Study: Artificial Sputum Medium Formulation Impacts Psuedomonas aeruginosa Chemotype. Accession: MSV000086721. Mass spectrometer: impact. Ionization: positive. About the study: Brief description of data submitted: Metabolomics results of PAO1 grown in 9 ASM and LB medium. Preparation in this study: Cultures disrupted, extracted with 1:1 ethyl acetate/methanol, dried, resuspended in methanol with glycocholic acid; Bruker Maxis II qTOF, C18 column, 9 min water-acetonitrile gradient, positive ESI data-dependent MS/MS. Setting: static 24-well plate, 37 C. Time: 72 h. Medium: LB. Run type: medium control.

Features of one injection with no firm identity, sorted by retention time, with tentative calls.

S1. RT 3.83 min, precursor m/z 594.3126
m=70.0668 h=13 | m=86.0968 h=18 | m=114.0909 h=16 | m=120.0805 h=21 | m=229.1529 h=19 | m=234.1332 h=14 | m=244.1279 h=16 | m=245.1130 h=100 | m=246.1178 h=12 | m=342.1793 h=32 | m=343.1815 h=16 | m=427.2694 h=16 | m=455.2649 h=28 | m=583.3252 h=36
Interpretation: By mass alone: 120.0805 C8H10N+, 86.0968 C5H12N+. Formula: undetermined. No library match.

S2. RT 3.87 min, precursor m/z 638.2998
m=70.0666 h=7 | m=116.0707 h=10 <C5H10NO2+> | m=120.0812 h=17 <C8H10N+> | m=169.1370 h=7 | m=201.1049 h=15 <C9H17N2OS+> | m=217.1333 h=10 <C13H17N2O+> | m=229.0999 h=13 | m=229.1535 h=12 <C11H21N2O3+> | m=263.1393 h=100 <C14H19N2O3+> | m=264.1396 h=18 | m=376.1708 h=25 | m=377.1737 h=7 | m=558.3430 h=7 <C33H44N5O3+ loss of SO3> | m=638.3024 h=17 <C33H44N5O6S+ (precursor)>
Interpretation: Best ion formula, uncertain: C33H44N5O6S+. Estimated probability 0.56.
Ranked candidates for C33H43N5O6S [M+H]+: CSCCC(NC(=O)C1CCCN1C(=O)C(N)Cc1ccccc1)C(=O)NC(Cc1ccccc1)C(=O)N1CCCC1C(=O)O (in silico): 0.11; CSCCC(NC(=O)C(Cc1ccccc1)NC(=O)C1CCCN1)C(=O)N1CCCC1C(=O)NC(Cc1ccccc1)C(=O)O (in silico): 0.03; none of these: 0.86

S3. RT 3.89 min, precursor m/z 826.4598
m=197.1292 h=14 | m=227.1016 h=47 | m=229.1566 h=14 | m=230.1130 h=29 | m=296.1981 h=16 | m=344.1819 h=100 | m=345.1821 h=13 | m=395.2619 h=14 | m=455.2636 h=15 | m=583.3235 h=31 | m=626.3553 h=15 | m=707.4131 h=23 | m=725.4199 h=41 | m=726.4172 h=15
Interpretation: Formula: undetermined. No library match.
